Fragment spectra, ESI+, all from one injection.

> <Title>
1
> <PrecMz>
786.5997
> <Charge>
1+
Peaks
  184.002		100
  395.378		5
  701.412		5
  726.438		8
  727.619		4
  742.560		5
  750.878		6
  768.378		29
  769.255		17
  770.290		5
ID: Ion formula probably C44H85NO8P+. tR 88.5 min.

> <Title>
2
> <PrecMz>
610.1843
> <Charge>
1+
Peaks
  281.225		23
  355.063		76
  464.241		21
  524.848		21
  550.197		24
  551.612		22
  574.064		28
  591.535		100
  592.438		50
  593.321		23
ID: Reads as siloxane background ion. A better scan would help confirm this. tR 89.5 min.

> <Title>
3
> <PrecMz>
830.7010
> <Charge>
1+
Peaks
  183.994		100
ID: Ion formula probably C48H97NO7P+. A better scan would help confirm this. tR 81.7 min.

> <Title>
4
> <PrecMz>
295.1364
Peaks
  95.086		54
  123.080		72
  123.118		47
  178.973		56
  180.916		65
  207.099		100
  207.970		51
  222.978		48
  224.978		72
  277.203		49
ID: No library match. Formula: undetermined. Small ions: 123.080 C8H11O+, 95.086 C7H11+. tR 89.3 min.

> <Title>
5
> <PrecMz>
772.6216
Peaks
  184.031		100
  508.425		4
  532.441		5
  711.058		5
  712.563		5 "C41H79NO6P+ (C3H8O lost)"
  713.593		14
  729.709		8
  754.606		21
  755.515		9
  763.540		6
ID: Ion formula probably C44H87NO7P+. Class: Glycerophospholipids. tR 85.3 min.

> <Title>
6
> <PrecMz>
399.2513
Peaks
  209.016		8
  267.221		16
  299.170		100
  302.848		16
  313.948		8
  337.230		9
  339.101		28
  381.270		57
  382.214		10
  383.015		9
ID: Ion formula probably C18H40O7P+. A better scan would help confirm this. tR 88.4 min.

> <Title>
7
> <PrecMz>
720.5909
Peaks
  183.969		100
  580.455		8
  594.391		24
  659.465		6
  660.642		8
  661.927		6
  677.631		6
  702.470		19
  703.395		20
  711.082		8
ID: Ion formula probably C40H83NO7P+. tR 81.2 min.

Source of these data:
Organism or sample type: Homo sapiens
Acquired on: LTQ Orbitrap Velos
Sample: treatment: mock infection; extract: MPLEx chloroform/methanol, organic phase (lipids); method: lipidomics LC-MS/MS, positive mode, C18 column, LTQ Orbitrap Velos; time: 0 h; material: cultured lung cells, lipid extract; strain: Calu-3
Dataset: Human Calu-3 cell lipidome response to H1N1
